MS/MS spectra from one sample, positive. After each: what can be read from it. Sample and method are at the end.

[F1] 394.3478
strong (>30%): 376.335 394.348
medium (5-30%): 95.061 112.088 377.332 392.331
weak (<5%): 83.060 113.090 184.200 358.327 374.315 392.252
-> Mass differences fit H2O to 376.335. Low-mass fragments fit 95.061 C5H7N2+. tR 4.9 min.

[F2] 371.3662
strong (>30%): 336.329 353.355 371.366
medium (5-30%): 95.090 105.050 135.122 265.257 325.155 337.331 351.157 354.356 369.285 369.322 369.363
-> Mass differences fit H2O to 353.355, H2O + NH3 to 336.329. Ion formula probably C22H47N2O2+. A better scan would help confirm this. tR 4.9 min.

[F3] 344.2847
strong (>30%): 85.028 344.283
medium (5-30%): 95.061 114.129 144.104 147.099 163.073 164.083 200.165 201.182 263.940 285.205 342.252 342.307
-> Low-mass fragments fit 95.061 C5H7N2+, 85.028 C4H5O2+. tR 5.0 min.

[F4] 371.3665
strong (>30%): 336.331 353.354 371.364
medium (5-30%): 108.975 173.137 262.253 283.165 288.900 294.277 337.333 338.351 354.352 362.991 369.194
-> Mass differences fit H2O to 353.354, H2O + NH3 to 336.331. Ion formula probably C22H47N2O2+. A better scan would help confirm this. tR 5.0 min.

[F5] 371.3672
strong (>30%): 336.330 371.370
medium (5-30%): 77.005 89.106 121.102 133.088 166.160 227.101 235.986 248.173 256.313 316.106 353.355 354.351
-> Mass differences fit H2O to 353.355, H2O + NH3 to 336.330. Low-mass fragments fit 166.160 C11H20N+, 121.102 C9H13+, 89.106 C4H13N2+. tR 4.9 min.

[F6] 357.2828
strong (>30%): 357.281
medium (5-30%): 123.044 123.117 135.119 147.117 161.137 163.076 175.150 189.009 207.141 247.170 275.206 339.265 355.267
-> Composition C24H37O2+; not identified further. A better scan would help confirm this. tR 4.9 min.

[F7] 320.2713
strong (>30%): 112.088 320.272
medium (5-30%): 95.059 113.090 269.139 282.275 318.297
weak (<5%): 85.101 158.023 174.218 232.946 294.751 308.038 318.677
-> [M+H]+ of C19H33N3O; a weak lead is histamine-C14:1, CCCCC=CCCCCCCCC(=O)NCCc1ncc[nH]1 or something close to it. tR 4.9 min.

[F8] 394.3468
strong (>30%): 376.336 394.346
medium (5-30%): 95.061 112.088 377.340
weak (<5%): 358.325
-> Mass differences fit H2O to 376.336. Main product ions: 358.325 C23H40N3+, 112.088 C5H10N3+, 95.061 C5H7N2+. Ion C23H44N3O2+, likely [M+H]+ of C23H43N3O2; structure open. tR 5.0 min.

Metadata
Species: Homo sapiens
Mass spectrometer: impact
Run details: material: feces; method: C18 reverse phase, ESI positive, Maxis Impact HD; time: day 2; clinical group: healthy; extract: ethanol-water (9:1)
Study: Malawi Legume Study
Keywords: Stool, metabolomics
